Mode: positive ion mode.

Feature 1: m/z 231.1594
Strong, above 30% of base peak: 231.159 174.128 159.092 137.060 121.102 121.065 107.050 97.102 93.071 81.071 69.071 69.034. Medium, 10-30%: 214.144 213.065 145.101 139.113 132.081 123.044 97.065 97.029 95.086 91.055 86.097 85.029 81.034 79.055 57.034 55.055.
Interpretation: Low-mass fragments fit 174.128 C12H16N+, 159.092 C10H11N2+, 139.113 C9H15O+, 97.102 C7H13+, 97.065 C6H9O+, 95.086 C7H11+, 86.097 C5H12N+, 85.029 C4H5O2+, 81.071 C6H9+. Retention time: 10.0 min.

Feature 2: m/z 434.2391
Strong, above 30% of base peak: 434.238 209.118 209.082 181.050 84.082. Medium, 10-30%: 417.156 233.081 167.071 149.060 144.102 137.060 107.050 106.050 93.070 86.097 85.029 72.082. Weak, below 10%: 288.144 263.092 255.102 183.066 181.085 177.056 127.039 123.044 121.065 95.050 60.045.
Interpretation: Best ion formula, uncertain: C20H36NO9+. Another ion of the same compound would help confirm this. Estimated probability 0.60. Retention time: 10.0 min.
Assigned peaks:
- m/z 434.238 C20H36NO9+ (precursor)
- m/z 233.081 C13H13O4+
- m/z 209.118 C12H17O3+
- m/z 209.082 C11H13O4+
- m/z 183.066 C9H11O4+
- m/z 181.050 C9H9O4+
- m/z 177.056 C10H9O3+
- m/z 167.071 C9H11O3+
- m/z 149.060 C9H9O2+
- m/z 144.102 C7H14NO2+
- m/z 137.060 C8H9O2+
- m/z 127.039 C6H7O3+
- m/z 123.044 C7H7O2+
- m/z 121.065 C8H9O+
- m/z 107.050 C7H7O+
- m/z 106.050 C3H8NO3+
- m/z 95.050 C6H7O+
- m/z 93.070 C7H9+
- m/z 86.097 C5H12N+
- m/z 85.029 C4H5O2+
- m/z 84.082 C5H10N+
- m/z 72.082 C4H10N+
- m/z 60.045 C2H6NO+

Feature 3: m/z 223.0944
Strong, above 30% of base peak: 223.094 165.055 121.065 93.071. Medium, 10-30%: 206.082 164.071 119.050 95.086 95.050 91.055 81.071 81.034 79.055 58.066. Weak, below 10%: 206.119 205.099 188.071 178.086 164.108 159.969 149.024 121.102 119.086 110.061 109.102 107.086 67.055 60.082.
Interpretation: Low-mass fragments fit 121.102 C9H13+, 109.102 C8H13+, 107.086 C8H11+, 95.086 C7H11+, 95.050 C6H7O+, 93.071 C7H9+, 81.071 C6H9+, 81.034 C5H5O+, 79.055 C6H7+, 67.055 C5H7+. Retention time: 10.1 min.

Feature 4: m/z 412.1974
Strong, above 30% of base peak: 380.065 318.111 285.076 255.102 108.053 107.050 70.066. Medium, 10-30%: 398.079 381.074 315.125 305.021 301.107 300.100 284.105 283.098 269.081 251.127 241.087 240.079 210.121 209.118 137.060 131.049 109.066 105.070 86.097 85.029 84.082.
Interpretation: Best ion formula, uncertain: C20H30NO8+. Estimated probability 0.58. Retention time: 10.0 min.
Assigned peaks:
- m/z 318.111 C17H18O6+•
- m/z 315.125 C18H19O5+ (C2H11NO3 lost)
- m/z 300.100 C17H16O5+•
- m/z 284.105 C17H16O4+•
- m/z 283.098 C17H15O4+
- m/z 209.118 C12H17O3+
- m/z 137.060 C8H9O2+
- m/z 131.049 C9H7O+
- m/z 109.066 C7H9O+
- m/z 107.050 C7H7O+
- m/z 105.070 C8H9+
- m/z 86.097 C5H12N+
- m/z 85.029 C4H5O2+
- m/z 84.082 C5H10N+
- m/z 70.066 C4H8N+

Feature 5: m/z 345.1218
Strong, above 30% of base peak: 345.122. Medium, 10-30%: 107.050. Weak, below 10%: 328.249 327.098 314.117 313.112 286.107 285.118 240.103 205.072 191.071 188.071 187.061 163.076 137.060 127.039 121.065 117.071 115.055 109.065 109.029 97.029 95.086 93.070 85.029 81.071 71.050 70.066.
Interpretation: Low-mass fragments fit 127.039 C6H7O3+, 117.071 C9H9+, 115.055 C9H7+, 109.065 C7H9O+, 109.029 C6H5O2+, 107.050 C7H7O+, 97.029 C5H5O2+, 95.086 C7H11+, 93.070 C7H9+, 85.029 C4H5O2+, 81.071 C6H9+, 71.050 C4H7O+, 70.066 C4H8N+. Ranked ion formulas (unconfirmed): C14H22N2O6P+ 0.27. Retention time: 10.1 min.

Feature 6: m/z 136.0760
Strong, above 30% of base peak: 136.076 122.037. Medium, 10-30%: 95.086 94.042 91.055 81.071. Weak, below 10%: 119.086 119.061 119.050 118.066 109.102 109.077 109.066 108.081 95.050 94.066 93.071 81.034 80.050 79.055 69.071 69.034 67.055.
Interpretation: The ion is C8H10NO+. Estimated probability 1.00. Retention time: 10.0 min.
Assigned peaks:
- m/z 136.076 C8H10NO+ (precursor)
- m/z 119.050 C8H7O+ (NH3 lost)
- m/z 118.066 C8H8N+ (H2O lost)
- m/z 109.066 C7H9O+ (HCN lost)
- m/z 108.081 C7H10N+ (CO lost)
- m/z 95.050 C6H7O+ (C2H3N lost)
- m/z 94.066 C6H8N+ (C2H2O lost)
- m/z 94.042 C6H6O+•
- m/z 93.071 C7H9+ (HNCO lost)
- m/z 91.055 C7H7+ (CH3NO lost)
- m/z 81.071 C6H9+ (C2HNO lost)
- m/z 81.034 C5H5O+ (C3H5N lost)
- m/z 80.050 C5H6N+ (C3H4O lost)
- m/z 79.055 C6H7+ (C2H3NO lost)
- m/z 69.071 C5H9+ (C3HNO lost)
- m/z 69.034 C4H5O+ (C4H5N lost)
- m/z 67.055 C5H7+ (C3H3NO lost)

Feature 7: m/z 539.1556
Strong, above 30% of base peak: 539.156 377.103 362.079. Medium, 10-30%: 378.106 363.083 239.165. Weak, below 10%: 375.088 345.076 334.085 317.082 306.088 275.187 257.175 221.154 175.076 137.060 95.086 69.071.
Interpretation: Best ion formula, uncertain: C28H27O11+. Estimated probability 0.59. Retention time: 10.0 min.
Assigned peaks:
- m/z 539.156 C28H27O11+ (precursor)
- m/z 377.103 C22H17O6+
- m/z 375.088 C22H15O6+
- m/z 362.079 C21H14O6+•
- m/z 334.085 C20H14O5+•
- m/z 317.082 C20H13O4+
- m/z 175.076 C11H11O2+
- m/z 137.060 C8H9O2+
- m/z 95.086 C7H11+
- m/z 69.071 C5H9+

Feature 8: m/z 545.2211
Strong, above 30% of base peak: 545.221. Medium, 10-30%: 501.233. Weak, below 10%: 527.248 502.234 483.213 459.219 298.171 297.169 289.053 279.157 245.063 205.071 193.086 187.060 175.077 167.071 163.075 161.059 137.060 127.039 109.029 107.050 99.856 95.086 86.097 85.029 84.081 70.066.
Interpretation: Mass differences fit CO2 to 501.233. Low-mass fragments fit 167.071 C9H11O3+, 109.029 C6H5O2+, 107.050 C7H7O+, 95.086 C7H11+, 86.097 C5H12N+, 85.029 C4H5O2+, 84.081 C5H10N+, 70.066 C4H8N+. Retention time: 10.0 min.

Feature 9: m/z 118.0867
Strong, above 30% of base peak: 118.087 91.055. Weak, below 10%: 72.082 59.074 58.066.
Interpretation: The ion is C5H12NO2+. Retention time: 10.1 min.

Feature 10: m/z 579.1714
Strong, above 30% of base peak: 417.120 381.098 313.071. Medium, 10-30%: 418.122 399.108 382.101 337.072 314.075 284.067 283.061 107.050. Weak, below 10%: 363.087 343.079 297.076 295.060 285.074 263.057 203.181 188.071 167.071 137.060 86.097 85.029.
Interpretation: Likely CC1OC(Oc2cc(O)c3c(=O)cc(-c4ccc(O)cc4)oc3c2C2OC(CO)C(O)C(O)C2O)C(O)C(O)C1O or a close isomer (C27H30O14, [M+H]+). Class: Flavonoids. Estimated probability 0.89. Retention time: 10.1 min.
Assigned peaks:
- m/z 417.120 C21H21O9+
- m/z 337.072 C19H13O6+
- m/z 313.071 C17H13O6+
- m/z 283.061 C16H11O5+
- m/z 203.181 C15H23+
- m/z 107.050 C7H7O+
- m/z 85.029 C4H5O2+

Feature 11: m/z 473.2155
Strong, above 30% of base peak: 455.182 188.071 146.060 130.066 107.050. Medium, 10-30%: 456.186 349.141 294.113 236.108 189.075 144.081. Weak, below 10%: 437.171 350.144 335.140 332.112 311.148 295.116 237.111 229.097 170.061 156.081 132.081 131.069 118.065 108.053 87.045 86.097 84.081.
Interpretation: Low-mass fragments fit 146.060 C9H8NO+, 144.081 C10H10N+, 132.081 C9H10N+, 130.066 C9H8N+, 107.050 C7H7O+, 84.081 C5H10N+. Retention time: 10.0 min.

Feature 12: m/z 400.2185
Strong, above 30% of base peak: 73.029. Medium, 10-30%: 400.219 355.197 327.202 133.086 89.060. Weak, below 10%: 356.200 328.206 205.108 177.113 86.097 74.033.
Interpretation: Best ion formula, uncertain: C16H34NO10+. Estimated probability 0.65. Retention time: 10.1 min.
Candidates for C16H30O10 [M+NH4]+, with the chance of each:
- O=C(O)CCOCCOCCOCCOCCOCCOCCC(=O)O 0.38
- O=COCCOCCOCCOCCOCCOCCOCCOC=O (in silico) 0.03
- none of these 0.59
Assigned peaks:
- m/z 400.219 C16H34NO10+ (precursor)
- m/z 355.197 C15H31O9+ (CH3NO lost)
- m/z 327.202 C14H31O8+ (C2H3NO2 lost)
- m/z 177.113 C8H17O4+
- m/z 133.086 C6H13O3+
- m/z 89.060 C4H9O2+
- m/z 73.029 C3H5O2+

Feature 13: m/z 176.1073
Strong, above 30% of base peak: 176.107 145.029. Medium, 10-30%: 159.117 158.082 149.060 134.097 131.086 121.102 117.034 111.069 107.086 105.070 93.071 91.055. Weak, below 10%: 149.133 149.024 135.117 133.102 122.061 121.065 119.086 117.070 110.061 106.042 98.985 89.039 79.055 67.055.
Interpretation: Best ion formula, uncertain: C11H14NO+. Estimated probability 0.82. Retention time: 10.0 min.
Assigned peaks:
- m/z 176.107 C11H14NO+ (precursor)
- m/z 134.097 C9H12N+ (C2H2O lost)
- m/z 133.102 C10H13+ (HNCO lost)
- m/z 131.086 C10H11+ (CH3NO lost)
- m/z 122.061 C7H8NO+ (C4H6 lost)
- m/z 121.102 C9H13+ (C2HNO lost)
- m/z 121.065 C8H9O+ (C3H5N lost)
- m/z 119.086 C9H11+ (C2H3NO lost)
- m/z 117.070 C9H9+ (C2H5NO lost)
- m/z 117.034 C8H5O+ (C3H9N lost)
- m/z 110.061 C6H8NO+ (C5H6 lost)
- m/z 107.086 C8H11+ (C3H3NO lost)
- m/z 106.042 C7H6O+•
- m/z 105.070 C8H9+ (C3H5NO lost)
- m/z 93.071 C7H9+ (C4H5NO lost)
- m/z 91.055 C7H7+ (C4H7NO lost)
- m/z 89.039 C7H5+ (C4H9NO lost)
- m/z 79.055 C6H7+ (C5H7NO lost)
- m/z 67.055 C5H7+

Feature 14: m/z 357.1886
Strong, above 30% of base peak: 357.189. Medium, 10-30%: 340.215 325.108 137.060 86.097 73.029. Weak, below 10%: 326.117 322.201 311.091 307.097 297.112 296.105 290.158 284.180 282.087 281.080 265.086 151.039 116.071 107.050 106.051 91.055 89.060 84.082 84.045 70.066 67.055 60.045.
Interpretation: Low-mass fragments fit 116.071 C5H10NO2+, 107.050 C7H7O+, 106.051 C3H8NO3+, 91.055 C7H7+, 89.060 C4H9O2+, 86.097 C5H12N+, 84.082 C5H10N+, 84.045 C4H6NO+, 73.029 C3H5O2+, 70.066 C4H8N+, 67.055 C5H7+. Retention time: 10.0 min.

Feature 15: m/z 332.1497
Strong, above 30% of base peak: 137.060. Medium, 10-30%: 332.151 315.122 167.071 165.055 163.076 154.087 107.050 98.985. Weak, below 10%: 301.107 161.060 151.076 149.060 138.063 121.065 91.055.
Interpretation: Ion C18H22NO5+, likely [M+H]+ of C18H21NO5; structure open. Estimated probability 0.82. Retention time: 10.1 min.
Candidates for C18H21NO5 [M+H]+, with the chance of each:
- COc1cc(CCC(=O)NCCc2ccc(O)c(O)c2)ccc1O 0.26
- none of these 0.74
Assigned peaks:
- m/z 332.151 C18H22NO5+ (precursor)
- m/z 167.071 C9H11O3+
- m/z 165.055 C9H9O3+
- m/z 163.076 C10H11O2+
- m/z 161.060 C10H9O2+
- m/z 154.087 C8H12NO2+
- m/z 151.076 C9H11O2+
- m/z 149.060 C9H9O2+
- m/z 137.060 C8H9O2+
- m/z 121.065 C8H9O+
- m/z 107.050 C7H7O+
- m/z 91.055 C7H7+

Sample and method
Source: Cyrtopodium glutiniferum
Acquired on: Q Exactive Plus
Preparation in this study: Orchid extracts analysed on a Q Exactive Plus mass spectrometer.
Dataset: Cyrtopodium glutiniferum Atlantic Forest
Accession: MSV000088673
